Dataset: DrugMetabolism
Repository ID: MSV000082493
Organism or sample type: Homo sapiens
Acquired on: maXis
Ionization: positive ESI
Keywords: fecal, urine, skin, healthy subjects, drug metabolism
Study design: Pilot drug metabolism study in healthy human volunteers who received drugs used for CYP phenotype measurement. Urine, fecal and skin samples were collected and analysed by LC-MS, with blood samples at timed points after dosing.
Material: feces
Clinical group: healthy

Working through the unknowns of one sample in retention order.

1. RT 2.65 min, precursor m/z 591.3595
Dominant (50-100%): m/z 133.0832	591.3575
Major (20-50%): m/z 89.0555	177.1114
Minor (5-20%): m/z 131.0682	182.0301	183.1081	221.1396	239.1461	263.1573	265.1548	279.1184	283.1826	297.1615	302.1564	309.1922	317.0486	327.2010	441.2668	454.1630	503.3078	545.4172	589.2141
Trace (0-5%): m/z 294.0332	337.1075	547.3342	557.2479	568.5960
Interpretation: Best ion formula, uncertain: C26H55O14+.

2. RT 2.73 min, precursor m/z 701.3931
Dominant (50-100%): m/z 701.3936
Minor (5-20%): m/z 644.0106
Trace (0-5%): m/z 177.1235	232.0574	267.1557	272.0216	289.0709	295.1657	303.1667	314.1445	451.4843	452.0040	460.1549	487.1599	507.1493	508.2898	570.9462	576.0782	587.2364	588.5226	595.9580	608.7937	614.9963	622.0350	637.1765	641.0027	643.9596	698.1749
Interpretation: Best ion formula, uncertain: C30H62NaO16+. Another ion of the same compound would help confirm this.

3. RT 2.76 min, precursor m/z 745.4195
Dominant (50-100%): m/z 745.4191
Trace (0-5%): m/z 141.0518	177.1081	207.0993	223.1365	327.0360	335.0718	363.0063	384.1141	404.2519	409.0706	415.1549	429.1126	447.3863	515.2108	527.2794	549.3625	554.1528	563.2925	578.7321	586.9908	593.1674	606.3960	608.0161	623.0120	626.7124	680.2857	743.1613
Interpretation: The ion is C32H66NaO17+. Another ion of the same compound would help confirm this.

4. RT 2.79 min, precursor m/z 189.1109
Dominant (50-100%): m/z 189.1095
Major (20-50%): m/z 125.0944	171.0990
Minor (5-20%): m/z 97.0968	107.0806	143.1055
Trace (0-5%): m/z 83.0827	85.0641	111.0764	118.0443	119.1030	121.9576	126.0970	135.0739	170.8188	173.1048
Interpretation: Tentatively Azelaic acid, O=C(O)CCCCCCCC(=O)O (C9H16O4, [M+H]+). Class: Fatty Acyls. (p = 0.68).
Structure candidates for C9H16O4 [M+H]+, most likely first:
0.68 Azelaic acid, O=C(O)CCCCCCCC(=O)O
0.32 something else
Peaks:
189.1095: precursor
171.0990: C9H15O3+ (loss of H2O)
143.1055: C8H15O2+ (loss of CH2O2)
125.0944: C8H13O+ (loss of CH2O2 + H2O)
85.0641: C5H9O+

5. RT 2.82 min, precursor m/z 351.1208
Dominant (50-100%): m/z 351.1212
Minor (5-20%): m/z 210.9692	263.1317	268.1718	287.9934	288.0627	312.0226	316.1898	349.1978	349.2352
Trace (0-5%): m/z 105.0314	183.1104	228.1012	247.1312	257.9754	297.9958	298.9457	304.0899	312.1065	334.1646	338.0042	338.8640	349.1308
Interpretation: Best ion formula, uncertain: C19H20NaO5+. Another ion of the same compound would help confirm this.

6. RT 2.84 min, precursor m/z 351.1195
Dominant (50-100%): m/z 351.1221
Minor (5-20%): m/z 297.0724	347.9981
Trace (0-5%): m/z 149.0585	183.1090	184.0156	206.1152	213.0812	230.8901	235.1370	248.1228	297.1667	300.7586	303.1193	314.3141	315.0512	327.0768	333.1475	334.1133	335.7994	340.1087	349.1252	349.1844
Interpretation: Best ion formula, uncertain: C19H20NaO5+. Another ion of the same compound would help confirm this.

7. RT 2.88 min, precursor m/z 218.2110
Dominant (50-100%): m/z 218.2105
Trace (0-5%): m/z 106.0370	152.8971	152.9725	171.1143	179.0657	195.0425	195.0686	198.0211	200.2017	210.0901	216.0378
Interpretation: Best ion formula, uncertain: C12H28NO2+. This scan alone may not settle the call.

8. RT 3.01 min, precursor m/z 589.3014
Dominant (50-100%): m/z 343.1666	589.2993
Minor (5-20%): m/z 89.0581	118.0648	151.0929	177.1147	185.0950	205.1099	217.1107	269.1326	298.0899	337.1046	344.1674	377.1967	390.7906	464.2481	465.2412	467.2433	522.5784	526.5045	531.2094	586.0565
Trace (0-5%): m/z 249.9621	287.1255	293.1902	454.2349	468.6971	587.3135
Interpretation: Best ion formula, uncertain: C33H41N4O6+. (p = 0.61).
Structure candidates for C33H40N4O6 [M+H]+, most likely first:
0.49 C=CC1=C(C)C(CC2=NC(=Cc3[nH]c(CC4NC(=O)C(C)=C4CC)c(C)c3CCC(=O)O)C(CCC(=O)O)=C2C)NC1=O
0.51 something else
Peaks:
589.2993: precursor
464.2481: C27H34N3O4+
337.1046: C20H17O5+
293.1902: C21H25O+
269.1326: C21H17+
185.0950: C13H13O+
118.0648: C8H8N+

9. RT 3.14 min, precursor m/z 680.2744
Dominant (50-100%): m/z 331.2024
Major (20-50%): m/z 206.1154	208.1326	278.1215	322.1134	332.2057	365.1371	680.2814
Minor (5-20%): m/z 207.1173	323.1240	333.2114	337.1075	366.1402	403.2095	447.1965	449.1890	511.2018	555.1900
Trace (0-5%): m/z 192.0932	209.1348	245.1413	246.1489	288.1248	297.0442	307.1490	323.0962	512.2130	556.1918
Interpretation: Candidate ion formulas, none certain: C29H46NO17+, score 0.21.

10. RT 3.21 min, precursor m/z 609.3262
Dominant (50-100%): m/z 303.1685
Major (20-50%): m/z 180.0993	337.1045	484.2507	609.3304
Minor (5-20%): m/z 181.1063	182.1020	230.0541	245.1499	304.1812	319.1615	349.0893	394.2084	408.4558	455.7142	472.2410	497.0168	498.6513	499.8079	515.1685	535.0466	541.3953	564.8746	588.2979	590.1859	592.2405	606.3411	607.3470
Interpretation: Ion C33H45N4O7+, likely [M+H]+ of C33H44N4O7; structure open. Class: Tetrapyrroles and derivatives. This scan alone may not settle the call. (p = 0.78).
Structure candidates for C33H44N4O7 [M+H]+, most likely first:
0.22 CCC1=C(C)C(Cc2[nH]c(Cc3[nH]c(CC4NC(=O)C(C)=C4CCO)c(C)c3CCC(=O)O)c(CCC(=O)O)c2C)NC1=O
0.03 CC=C1C(=O)NC(Cc2[nH]c(Cc3[nH]c(=CC4NC(=O)C(C)C4CC)c(=CO)c3CCC(=O)O)c(CCC(=O)O)c2C)C1C
0.03 CCC1C(=O)NC(Cc2[nH]c(Cc3[nH]c(C=C4NC(=O)C(C)C4CC)c(C)c3CCC(=O)O)c(CCC(=O)O)c2C)C1=CO
0.72 something else
Peaks:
609.3304: precursor
484.2507: C31H34NO4+
472.2410: C25H34N3O6+
394.2084: C23H28N3O3+
349.0893: C18H13N4O4+
304.1812: C20H22N3+
303.1685: C17H23N2O3+
230.0541: C11H8N3O3+

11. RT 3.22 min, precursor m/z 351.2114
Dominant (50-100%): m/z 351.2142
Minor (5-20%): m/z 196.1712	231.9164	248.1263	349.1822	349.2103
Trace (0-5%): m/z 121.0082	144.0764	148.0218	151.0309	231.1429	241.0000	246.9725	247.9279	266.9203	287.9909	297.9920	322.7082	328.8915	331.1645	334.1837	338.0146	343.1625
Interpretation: Best ion formula, uncertain: C18H32NaO5+. This scan alone may not settle the call.

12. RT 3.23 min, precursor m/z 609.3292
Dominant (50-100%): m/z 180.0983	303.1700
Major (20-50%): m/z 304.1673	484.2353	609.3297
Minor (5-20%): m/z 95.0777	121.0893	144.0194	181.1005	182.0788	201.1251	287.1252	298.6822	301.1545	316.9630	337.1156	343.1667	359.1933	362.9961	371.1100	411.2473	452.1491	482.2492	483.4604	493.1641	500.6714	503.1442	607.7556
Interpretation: Ion C33H45N4O7+, likely [M+H]+ of C33H44N4O7; structure open. This scan alone may not settle the call. (p = 0.79).
Structure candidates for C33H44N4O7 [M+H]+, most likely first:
0.22 CCC1=C(C)C(Cc2[nH]c(Cc3[nH]c(CC4NC(=O)C(C)=C4CCO)c(C)c3CCC(=O)O)c(CCC(=O)O)c2C)NC1=O
0.03 CC=C1C(=O)NC(Cc2[nH]c(Cc3[nH]c(=CC4NC(=O)C(C)C4CC)c(=CO)c3CCC(=O)O)c(CCC(=O)O)c2C)C1C
0.03 CCC1C(=O)NC(Cc2[nH]c(Cc3[nH]c(C=C4NC(=O)C(C)C4CC)c(C)c3CCC(=O)O)c(CCC(=O)O)c2C)C1=CO
0.72 something else
Peaks:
609.3297: precursor
482.2492: C28H36NO6+
371.1100: C20H19O7+

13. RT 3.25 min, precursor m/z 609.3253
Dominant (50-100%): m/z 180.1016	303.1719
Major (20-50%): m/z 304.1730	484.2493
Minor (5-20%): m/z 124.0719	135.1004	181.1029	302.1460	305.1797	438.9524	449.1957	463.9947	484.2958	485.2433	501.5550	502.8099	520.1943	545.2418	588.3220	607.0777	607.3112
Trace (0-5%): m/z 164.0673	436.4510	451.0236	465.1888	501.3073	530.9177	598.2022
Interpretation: Ion C33H45N4O7+, likely [M+H]+ of C33H44N4O7; structure open. Class: Tetrapyrroles and derivatives. This scan alone may not settle the call. (p = 0.79).
Structure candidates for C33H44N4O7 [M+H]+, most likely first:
0.22 CCC1=C(C)C(Cc2[nH]c(Cc3[nH]c(CC4NC(=O)C(C)=C4CCO)c(C)c3CCC(=O)O)c(CCC(=O)O)c2C)NC1=O
0.03 CC=C1C(=O)NC(Cc2[nH]c(Cc3[nH]c(=CC4NC(=O)C(C)C4CC)c(=CO)c3CCC(=O)O)c(CCC(=O)O)c2C)C1C
0.03 CCC1C(=O)NC(Cc2[nH]c(Cc3[nH]c(C=C4NC(=O)C(C)C4CC)c(C)c3CCC(=O)O)c(CCC(=O)O)c2C)C1=CO
0.72 something else
Peaks:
485.2433: C30H33N2O4+
484.2493: C31H34NO4+
465.1888: C27H29O7+
449.1957: C27H29O6+
305.1797: C12H25N4O5+
180.1016: C10H14NO2+
135.1004: C6H15O3+

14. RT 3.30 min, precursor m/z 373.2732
Dominant (50-100%): m/z 355.2625	373.2768
Major (20-50%): m/z 356.2675
Minor (5-20%): m/z 149.0595	199.1468	247.1652	255.2106	313.2133	337.2545	357.2700
Trace (0-5%): m/z 84.0899	95.0785	159.1157	214.1583	225.1585	231.1088	240.0594	259.1682	278.1089	295.2118	301.2224	311.9502	338.0062	338.9915	351.0593	354.8299	357.2166	358.0044
Interpretation: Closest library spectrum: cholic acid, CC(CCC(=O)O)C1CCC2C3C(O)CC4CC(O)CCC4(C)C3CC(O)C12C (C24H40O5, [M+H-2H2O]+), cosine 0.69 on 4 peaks; too weak to name it. Candidate ion formulas, none certain: C24H37O3+, score 0.95. Assuming C24H37O3+: fragment formulas: 355.2625 C24H35O2+, 337.2545 C24H33O+, 313.2133 C21H29O2+, 259.1682 C17H23O2+, 255.2106 C19H27+, 199.1468 C15H19+, 149.0595 C9H9O2+. Neutral losses: H2O to 355.2625.

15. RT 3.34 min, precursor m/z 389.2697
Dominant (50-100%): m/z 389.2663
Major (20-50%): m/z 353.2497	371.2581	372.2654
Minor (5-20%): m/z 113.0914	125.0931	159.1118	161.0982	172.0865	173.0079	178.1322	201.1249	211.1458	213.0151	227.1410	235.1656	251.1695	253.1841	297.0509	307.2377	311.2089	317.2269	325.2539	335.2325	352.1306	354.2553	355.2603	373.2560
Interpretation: Best ion formula, uncertain: C24H37O4+. (p = 0.84).
Structure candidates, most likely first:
0.14 3,12-Diketocholanic acid, CC(CCC(=O)O)C1CCC2C3CCC4CC(=O)CCC4(C)C3CC(=O)C12C as [M+H]+
0.04 CC(CCC(=O)O)C1CCC2C3C(O)C(O)C4CC(O)CCC4(C)C3CC(O)C12C as [M+H-2H2O]+
0.82 something else
Peaks:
389.2663: precursor
371.2581: C24H35O3+ (loss of H2O)
353.2497: C24H33O2+ (loss of 2 H2O)
335.2325: C24H31O+ (loss of 3 H2O)
325.2539: C23H33O+ (loss of CH2O2 + H2O)
317.2269: C24H29+ (loss of H8O4)
307.2377: C23H31+ (loss of CH6O4)
227.1410: C16H19O+
211.1458: C16H19+
201.1249: C14H17O+
